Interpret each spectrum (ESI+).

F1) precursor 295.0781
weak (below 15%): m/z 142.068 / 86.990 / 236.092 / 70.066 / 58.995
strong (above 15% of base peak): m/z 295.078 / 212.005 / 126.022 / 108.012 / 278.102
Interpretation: C10H19N2O4S2+; most likely C10H18N2O4S2 as [M+H]+. No structure assigned. This scan alone may not settle the call. tR 2.3 min.
Peaks: 58.995 = C2H3S+ | 70.066 = C4H8N+ | 86.990 = C3H3OS+ | 108.012 = C2H6NO2S+ (loss of C8H13NO2S) | 126.022 = C2H8NO3S+ (loss of C8H11NOS) | 142.068 = C7H12NS+ (loss of C3H7NO4S) | 212.005 = C5H10NO4S2+ (loss of C5H9N) | 295.078 = C10H19N2O4S2+ (precursor)
Structure candidates for C10H18N2O4S2 [M+H]+, most likely first: CCC(C)C1=NC(C(=O)NCCS(=O)(=O)O)CS1, p=0.34 | other, p=0.66

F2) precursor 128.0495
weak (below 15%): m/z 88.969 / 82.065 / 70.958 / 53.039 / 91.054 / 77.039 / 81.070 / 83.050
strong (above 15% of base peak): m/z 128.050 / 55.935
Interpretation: Composition C9H6N+; not identified further. Another ion of the same compound would help confirm this. tR 2.3 min.

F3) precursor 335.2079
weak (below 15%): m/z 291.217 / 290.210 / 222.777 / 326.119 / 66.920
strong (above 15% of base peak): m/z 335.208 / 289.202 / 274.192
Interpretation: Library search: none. Candidate ion formulas, none certain: C17H27N4O3+ (score 0.84, explains 74%). The first would be C17H26N4O3 as [M+H]+. Under C17H27N4O3+: assigned ions: 291.217 C16H27N4O+, 289.202 C16H25N4O+, 274.192 C16H24N3O+. Precursor loses CH2O2 to 289.202. tR 2.3 min.

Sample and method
Organism: Mus musculus
Mass spectrometer: Q Exactive
Material: feces
Treatment: vehicle (borate-buffered saline)
Strain: C57BL/6N
Method: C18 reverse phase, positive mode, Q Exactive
Social defeat: SD
Time: day 62
Setting: normal light:dark cycle
Latitude and longitude as deposited: 40.10 N, 107.25 W
Data set: ONR Primary - Stool
